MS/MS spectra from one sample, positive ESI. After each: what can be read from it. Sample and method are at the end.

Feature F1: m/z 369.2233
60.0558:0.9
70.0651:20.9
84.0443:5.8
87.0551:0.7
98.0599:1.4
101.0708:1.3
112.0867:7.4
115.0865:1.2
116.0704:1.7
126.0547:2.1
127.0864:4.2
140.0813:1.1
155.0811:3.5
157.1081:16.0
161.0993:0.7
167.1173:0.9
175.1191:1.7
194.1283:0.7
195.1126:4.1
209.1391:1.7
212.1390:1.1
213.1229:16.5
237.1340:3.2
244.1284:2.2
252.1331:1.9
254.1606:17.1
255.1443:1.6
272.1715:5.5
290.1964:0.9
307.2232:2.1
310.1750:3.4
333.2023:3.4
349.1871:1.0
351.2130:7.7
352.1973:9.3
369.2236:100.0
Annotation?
[M+H]+ of C16H28N6O4; a weak lead is H-arg-pro-pro-oh sulfate salt, NC(N)=NCCCC(N)C(=O)N1CCCC1C(=O)N1CCCC1C(=O)O or something close to it. Likely class: Polypeptides. Retention time: 418 s.
Structure candidates for C16H28N6O4 [M+H]+, most likely first: H-arg-pro-pro-oh sulfate salt, NC(N)=NCCCC(N)C(=O)N1CCCC1C(=O)N1CCCC1C(=O)O (0.43); other (0.57)
Peak formulas, by exact mass: 70.0651: C4H8N+; 84.0443: C4H6NO+; 98.0599: C5H8NO+; 101.0708: C4H9N2O+; 112.0867: C5H10N3+; 115.0865: C5H11N2O+; 116.0704: C5H10NO2+; 126.0547: C6H8NO2+; 127.0864: C6H11N2O+; 140.0813: C6H10N3O+; 155.0811: C7H11N2O2+; 157.1081: C6H13N4O+; 167.1173: C9H15N2O+; 175.1191: C6H15N4O2+ loss of C10H14N2O2; 195.1126: C10H15N2O2+ loss of C6H14N4O2; 209.1391: C10H17N4O+ loss of C6H12N2O3; 212.1390: C10H18N3O2+ loss of C6H11N3O2; 213.1229: C10H17N2O3+ loss of C6H12N4O; 237.1340: C11H17N4O2+ loss of C5H12N2O2; 244.1284: C10H18N3O4+ loss of C6H11N3; 252.1331: C12H18N3O3+ loss of C4H11N3O; 254.1606: C11H20N5O2+ loss of C5H9NO2; 255.1443: C11H19N4O3+ loss of C5H10N2O; 272.1715: C11H22N5O3+ loss of C5H7NO; 290.1964: C15H24N5O+ loss of CH5NO3; 307.2232: C15H27N6O+ loss of CH2O3; 310.1750: C15H24N3O4+ loss of CH5N3; 333.2023: C16H25N6O2+ loss of 2 H2O; 351.2130: C16H27N6O3+ loss of H2O; 352.1973: C16H26N5O4+ loss of NH3; 369.2236: C16H29N6O4+ precursor

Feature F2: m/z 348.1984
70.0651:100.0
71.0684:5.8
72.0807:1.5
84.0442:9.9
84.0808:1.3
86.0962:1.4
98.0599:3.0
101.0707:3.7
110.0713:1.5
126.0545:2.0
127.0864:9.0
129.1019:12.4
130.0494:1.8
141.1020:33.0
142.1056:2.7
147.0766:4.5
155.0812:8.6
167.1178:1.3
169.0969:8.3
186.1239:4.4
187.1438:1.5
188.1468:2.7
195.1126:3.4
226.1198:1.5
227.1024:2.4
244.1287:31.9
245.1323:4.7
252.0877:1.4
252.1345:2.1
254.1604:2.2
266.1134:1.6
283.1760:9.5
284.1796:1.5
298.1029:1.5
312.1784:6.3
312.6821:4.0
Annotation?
Low-mass fragments fit 169.0969 C8H13N2O2+, 155.0812 C7H11N2O2+, 141.1020 C7H13N2O+, 129.1019 C6H13N2O+, 127.0864 C6H11N2O+, 84.0442 C4H6NO+, 70.0651 C4H8N+. Commonly read as 70.0651 (proline immonium), though other structures fit. Retention time: 420 s.

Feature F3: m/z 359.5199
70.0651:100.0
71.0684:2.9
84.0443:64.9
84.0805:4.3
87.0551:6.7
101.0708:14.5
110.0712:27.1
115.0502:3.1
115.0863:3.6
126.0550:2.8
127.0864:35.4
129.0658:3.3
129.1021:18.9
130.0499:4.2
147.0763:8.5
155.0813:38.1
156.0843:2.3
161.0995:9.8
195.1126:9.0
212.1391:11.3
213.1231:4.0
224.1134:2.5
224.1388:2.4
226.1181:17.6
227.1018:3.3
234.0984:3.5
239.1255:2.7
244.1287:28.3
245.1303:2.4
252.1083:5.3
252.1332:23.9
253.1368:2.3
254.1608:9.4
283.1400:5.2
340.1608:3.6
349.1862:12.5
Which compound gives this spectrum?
Low-mass fragments fit 155.0813 C7H11N2O2+, 147.0763 C5H11N2O3+, 129.1021 C6H13N2O+, 127.0864 C6H11N2O+, 110.0712 C5H8N3+, 101.0708 C4H9N2O+, 87.0551 C3H7N2O+, 84.0443 C4H6NO+, 70.0651 C4H8N+. Commonly read as 110.0712 (histidine immonium), 84.0443 (glutamate or glutamine fragment), 70.0651 (proline immonium), though other structures fit. Retention time: 421 s.

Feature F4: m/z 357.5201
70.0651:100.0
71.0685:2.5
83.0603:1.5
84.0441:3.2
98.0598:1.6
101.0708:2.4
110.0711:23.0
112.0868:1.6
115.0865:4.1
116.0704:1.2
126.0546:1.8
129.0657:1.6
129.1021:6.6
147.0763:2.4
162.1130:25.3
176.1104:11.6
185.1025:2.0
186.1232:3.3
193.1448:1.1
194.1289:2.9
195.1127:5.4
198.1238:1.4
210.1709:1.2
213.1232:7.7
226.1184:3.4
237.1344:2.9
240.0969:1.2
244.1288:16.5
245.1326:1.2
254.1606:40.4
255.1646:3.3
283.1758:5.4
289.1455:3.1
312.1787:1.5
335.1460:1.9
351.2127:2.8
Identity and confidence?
Low-mass fragments fit 129.1021 C6H13N2O+, 110.0711 C5H8N3+, 70.0651 C4H8N+. Commonly read as 110.0711 (histidine immonium), 70.0651 (proline immonium), though other structures fit. Retention time: 424 s.

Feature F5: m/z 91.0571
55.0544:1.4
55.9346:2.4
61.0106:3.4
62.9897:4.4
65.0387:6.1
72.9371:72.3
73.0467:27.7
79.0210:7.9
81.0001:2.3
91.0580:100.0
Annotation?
Neutral losses: H2O to 73.0467. Retention time: 412 s.

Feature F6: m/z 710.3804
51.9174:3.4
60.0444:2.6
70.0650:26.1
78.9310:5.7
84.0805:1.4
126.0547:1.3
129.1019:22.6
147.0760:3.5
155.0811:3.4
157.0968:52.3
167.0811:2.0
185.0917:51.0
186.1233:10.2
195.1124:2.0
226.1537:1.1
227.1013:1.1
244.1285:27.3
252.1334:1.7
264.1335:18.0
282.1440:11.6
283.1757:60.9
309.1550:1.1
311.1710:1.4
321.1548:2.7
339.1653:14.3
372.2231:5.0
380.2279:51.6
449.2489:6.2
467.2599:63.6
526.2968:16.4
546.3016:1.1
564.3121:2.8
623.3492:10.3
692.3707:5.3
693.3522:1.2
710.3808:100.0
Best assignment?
C31H52N9O10+; most likely C31H51N9O10 as [M+H]+. No structure assigned. Retention time: 414 s.
Structure candidates for C31H51N9O10 [M+H]+, most likely first: NCCCCC(NC(=O)CNC(=O)C1CCCN1C(=O)C1CCCN1C(=O)C(N)CO)C(=O)N1CCCC1C(=O)NC(CCC(N)=O)C(=O)O (in silico) (0.19); other (0.81)
Peak formulas, by exact mass: 60.0444: C2H6NO+; 70.0650: C4H8N+; 129.1019: C6H13N2O+; 147.0760: C5H11N2O3+; 155.0811: C7H11N2O2+; 157.0968: C7H13N2O2+; 185.0917: C8H13N2O3+; 186.1233: C8H16N3O2+; 244.1285: C10H18N3O4+; 264.1335: C13H18N3O3+; 282.1440: C13H20N3O4+; 526.2968: C23H40N7O7+ loss of C8H12N2O3; 564.3121: C26H42N7O7+ loss of C5H10N2O3; 623.3492: C28H47N8O8+ loss of C3H5NO2; 692.3707: C31H50N9O9+ loss of H2O; 710.3808: C31H52N9O10+ precursor

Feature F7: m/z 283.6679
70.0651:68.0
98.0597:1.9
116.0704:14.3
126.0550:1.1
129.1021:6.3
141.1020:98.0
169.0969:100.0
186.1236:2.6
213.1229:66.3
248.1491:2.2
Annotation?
Low-mass fragments fit 70.0651 C4H8N+. Commonly read as 70.0651 (proline immonium), though other structures fit. Retention time: 421 s.

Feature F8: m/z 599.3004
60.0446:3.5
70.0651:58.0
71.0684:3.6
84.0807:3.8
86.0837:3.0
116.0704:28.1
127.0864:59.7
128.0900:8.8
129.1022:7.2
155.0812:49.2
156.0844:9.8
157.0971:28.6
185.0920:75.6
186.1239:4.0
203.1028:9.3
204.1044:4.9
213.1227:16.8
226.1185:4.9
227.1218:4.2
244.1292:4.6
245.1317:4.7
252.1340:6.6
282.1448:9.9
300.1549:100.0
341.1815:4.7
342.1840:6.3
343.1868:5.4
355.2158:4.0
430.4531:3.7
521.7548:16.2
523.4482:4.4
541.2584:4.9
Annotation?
The ion at 300.1549 would be the monomer if this is a proton-bound dimer. Ranked ion formulas (unconfirmed): C24H44N6NaO10+ 0.25. Low-mass fragments fit 157.0971 C7H13N2O2+, 155.0812 C7H11N2O2+, 129.1022 C6H13N2O+, 127.0864 C6H11N2O+, 116.0704 C5H10NO2+, 70.0651 C4H8N+. Commonly read as 70.0651 (proline immonium), though other structures fit. Retention time: 419 s.

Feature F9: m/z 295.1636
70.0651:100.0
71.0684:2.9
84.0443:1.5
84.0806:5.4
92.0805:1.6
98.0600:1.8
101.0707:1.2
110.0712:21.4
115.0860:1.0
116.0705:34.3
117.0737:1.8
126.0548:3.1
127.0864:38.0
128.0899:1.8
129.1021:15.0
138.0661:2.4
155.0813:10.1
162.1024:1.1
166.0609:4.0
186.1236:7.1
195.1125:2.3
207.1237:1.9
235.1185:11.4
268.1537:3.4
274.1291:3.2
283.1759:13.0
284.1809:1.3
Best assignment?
Low-mass fragments fit 155.0813 C7H11N2O2+, 129.1021 C6H13N2O+, 127.0864 C6H11N2O+, 116.0705 C5H10NO2+, 110.0712 C5H8N3+, 84.0806 C5H10N+, 70.0651 C4H8N+. Commonly read as 110.0712 (histidine immonium), 70.0651 (proline immonium), though other structures fit. Retention time: 424 s.

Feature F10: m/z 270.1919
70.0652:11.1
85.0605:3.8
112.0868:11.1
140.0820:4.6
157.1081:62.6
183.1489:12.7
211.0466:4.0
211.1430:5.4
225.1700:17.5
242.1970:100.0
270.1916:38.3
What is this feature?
Tentative composition C12H24N5O2+. Likely class: Carboxylic acids and derivatives. Retention time: 411 s.
Peak formulas, by exact mass: 70.0652: C4H8N+; 112.0868: C5H10N3+ loss of C7H14N2O2; 140.0820: C6H10N3O+ loss of C6H14N2O; 157.1081: C6H13N4O+ loss of C6H11NO; 183.1489: C10H19N2O+ loss of C2H5N3O; 211.1430: C11H19N2O2+ loss of CH5N3; 225.1700: C11H21N4O+ loss of CH3NO; 242.1970: C11H24N5O+ loss of CO; 270.1916: C12H24N5O2+ precursor

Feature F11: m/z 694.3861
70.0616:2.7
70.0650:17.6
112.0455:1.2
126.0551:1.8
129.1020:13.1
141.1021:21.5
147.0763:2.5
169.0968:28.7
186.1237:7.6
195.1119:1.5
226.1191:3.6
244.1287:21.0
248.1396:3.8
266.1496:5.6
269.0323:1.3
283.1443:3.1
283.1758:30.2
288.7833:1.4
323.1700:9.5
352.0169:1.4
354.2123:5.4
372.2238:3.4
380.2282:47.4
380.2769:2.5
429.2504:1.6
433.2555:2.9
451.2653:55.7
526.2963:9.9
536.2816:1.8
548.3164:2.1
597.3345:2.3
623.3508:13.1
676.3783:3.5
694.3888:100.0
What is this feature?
Ranked ion formulas (unconfirmed): C30H56N5O13+ 0.15. Low-mass fragments fit 169.0968 C8H13N2O2+, 141.1021 C7H13N2O+, 129.1020 C6H13N2O+, 70.0650 C4H8N+. Commonly read as 70.0650 (proline immonium), though other structures fit. Retention time: 417 s.

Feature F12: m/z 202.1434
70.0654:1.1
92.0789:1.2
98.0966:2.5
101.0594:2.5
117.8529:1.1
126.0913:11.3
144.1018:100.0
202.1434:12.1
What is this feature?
Tentatively CC(=O)CC(C)NC(C(=O)O)C(C)C (C10H19NO3, [M+H]+). Likely class: Carboxylic acids and derivatives. Retention time: 424 s.
Structure candidates for C10H19NO3 [M+H]+, most likely first: CC(=O)CC(C)NC(C(=O)O)C(C)C (0.66); other (0.34)
Peak formulas, by exact mass: 126.0913: C7H12NO+ loss of C3H8O2; 144.1018: C7H14NO2+ loss of C3H6O; 202.1434: C10H20NO3+ precursor

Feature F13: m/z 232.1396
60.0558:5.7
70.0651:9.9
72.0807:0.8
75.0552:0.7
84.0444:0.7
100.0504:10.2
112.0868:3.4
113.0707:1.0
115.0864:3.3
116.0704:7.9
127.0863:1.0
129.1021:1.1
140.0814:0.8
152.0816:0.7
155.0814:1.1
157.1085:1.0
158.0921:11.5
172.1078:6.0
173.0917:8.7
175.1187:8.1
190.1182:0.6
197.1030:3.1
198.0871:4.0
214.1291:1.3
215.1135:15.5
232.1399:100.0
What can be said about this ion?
[M+H]+ of C8H17N5O3; a weak lead is Gly-Arg, N=C(N)NCCCC(NC(=O)CN)C(=O)O or something close to it. Likely class: Carboxylic acids and derivatives. Retention time: 415 s.
Structure candidates for C8H17N5O3 [M+H]+, most likely first: Gly-Arg, N=C(N)NCCCC(NC(=O)CN)C(=O)O (0.50); Arginylglycine, N=C(N)NCCCC(N)C(=O)NCC(=O)O (0.03); other (0.47)
Peak formulas, by exact mass: 70.0651: C4H8N+ loss of C4H10N4O3; 72.0807: C4H10N+ loss of C4H8N4O3; 75.0552: C2H7N2O+ loss of C6H11N3O2; 84.0444: C4H6NO+ loss of C4H12N4O2; 100.0504: C3H6N3O+ loss of C5H12N2O2; 112.0868: C5H10N3+ loss of C3H8N2O3; 113.0707: C5H9N2O+ loss of C3H9N3O2; 115.0864: C5H11N2O+ loss of C3H7N3O2; 116.0704: C5H10NO2+ loss of C3H8N4O; 127.0863: C6H11N2O+ loss of C2H7N3O2; 129.1021: C6H13N2O+ loss of C2H5N3O2; 140.0814: C6H10N3O+ loss of C2H8N2O2; 152.0816: C7H10N3O+ loss of CH8N2O2; 155.0814: C7H11N2O2+ loss of CH7N3O; 157.1085: C6H13N4O+ loss of C2H5NO2; 158.0921: C6H12N3O2+ loss of C2H6N2O; 172.1078: C7H14N3O2+ loss of CH4N2O; 173.0917: C7H13N2O3+ loss of CH5N3; 175.1187: C6H15N4O2+ loss of C2H3NO; 197.1030: C8H13N4O2+ loss of H2O + NH3; 214.1291: C8H16N5O2+ loss of H2O; 215.1135: C8H15N4O3+ loss of NH3; 232.1399: C8H18N5O3+ precursor

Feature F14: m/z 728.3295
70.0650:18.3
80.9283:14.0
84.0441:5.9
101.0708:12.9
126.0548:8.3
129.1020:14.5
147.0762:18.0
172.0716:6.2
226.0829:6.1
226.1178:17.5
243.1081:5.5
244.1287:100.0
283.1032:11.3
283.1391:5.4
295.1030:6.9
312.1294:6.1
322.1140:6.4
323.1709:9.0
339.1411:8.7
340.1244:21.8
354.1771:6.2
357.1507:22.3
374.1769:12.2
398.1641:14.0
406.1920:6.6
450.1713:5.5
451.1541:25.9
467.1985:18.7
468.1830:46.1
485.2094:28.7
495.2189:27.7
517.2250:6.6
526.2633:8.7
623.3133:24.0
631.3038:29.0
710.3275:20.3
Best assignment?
Low-mass fragments fit 172.0716 C6H10N3O3+, 147.0762 C5H11N2O3+, 129.1020 C6H13N2O+, 126.0548 C6H8NO2+, 101.0708 C4H9N2O+, 84.0441 C4H6NO+, 70.0650 C4H8N+. Commonly read as 70.0650 (proline immonium), though other structures fit. Retention time: 415 s.

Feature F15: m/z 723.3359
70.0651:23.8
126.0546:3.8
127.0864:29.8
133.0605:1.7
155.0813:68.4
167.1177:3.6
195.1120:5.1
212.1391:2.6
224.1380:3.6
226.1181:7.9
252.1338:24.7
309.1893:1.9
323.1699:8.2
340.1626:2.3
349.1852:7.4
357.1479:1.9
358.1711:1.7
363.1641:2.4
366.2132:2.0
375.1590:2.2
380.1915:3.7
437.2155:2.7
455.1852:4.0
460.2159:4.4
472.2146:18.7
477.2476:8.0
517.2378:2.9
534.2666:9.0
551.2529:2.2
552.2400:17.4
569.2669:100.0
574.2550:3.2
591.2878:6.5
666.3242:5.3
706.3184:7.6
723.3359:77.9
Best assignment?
Low-mass fragments fit 155.0813 C7H11N2O2+, 127.0864 C6H11N2O+, 70.0651 C4H8N+. Commonly read as 70.0651 (proline immonium), though other structures fit. Retention time: 416 s.

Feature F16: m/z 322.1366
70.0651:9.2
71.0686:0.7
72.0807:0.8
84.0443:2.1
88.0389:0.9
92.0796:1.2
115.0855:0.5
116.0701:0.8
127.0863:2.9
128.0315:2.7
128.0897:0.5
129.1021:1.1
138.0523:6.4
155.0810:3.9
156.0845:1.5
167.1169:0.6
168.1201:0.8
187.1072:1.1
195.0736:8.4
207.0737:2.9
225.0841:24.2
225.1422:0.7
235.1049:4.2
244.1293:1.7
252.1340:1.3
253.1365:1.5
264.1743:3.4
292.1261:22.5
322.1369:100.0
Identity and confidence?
Likely Ser-Pro-Pro, NC(CO)C(=O)N1CCCC1C(=O)N1CCCC1C(=O)O or a close isomer (C13H21N3O5, [M+Na]+). Retention time: 420 s.
Structure candidates for C13H21N3O5 [M+Na]+, most likely first: Ser-Pro-Pro, NC(CO)C(=O)N1CCCC1C(=O)N1CCCC1C(=O)O (0.70); other (0.30)
Peak formulas, by exact mass: 70.0651: C4H8N+; 84.0443: C4H6NO+; 127.0863: C6H11N2O+ loss of C7H10NNaO4; 128.0315: C3H7NNaO3+ loss of C10H14N2O2; 129.1021: C6H13N2O+ loss of C7H8NNaO4; 138.0523: C5H9NNaO2+ loss of C8H12N2O3; 155.0810: C7H11N2O2+ loss of C6H10NNaO3; 187.1072: C8H15N2O3+ loss of C5H6NNaO2; 195.0736: C7H12N2NaO3+ loss of C6H9NO2; 207.0737: C8H12N2NaO3+ loss of C5H9NO2; 225.0841: C8H14N2NaO4+ loss of C5H7NO; 235.1049: C10H16N2NaO3+ loss of C3H5NO2; 244.1293: C10H18N3O4+ loss of C3H3NaO; 252.1340: C12H18N3O3+ loss of CH3NaO2; 292.1261: C12H19N3NaO4+ loss of CH2O; 322.1369: C13H21N3NaO5+ precursor

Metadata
Organism: Homo sapiens
Preparation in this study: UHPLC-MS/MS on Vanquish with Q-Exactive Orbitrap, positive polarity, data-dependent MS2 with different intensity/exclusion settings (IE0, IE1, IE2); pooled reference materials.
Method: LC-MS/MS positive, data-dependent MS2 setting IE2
Material: saliva
Dataset: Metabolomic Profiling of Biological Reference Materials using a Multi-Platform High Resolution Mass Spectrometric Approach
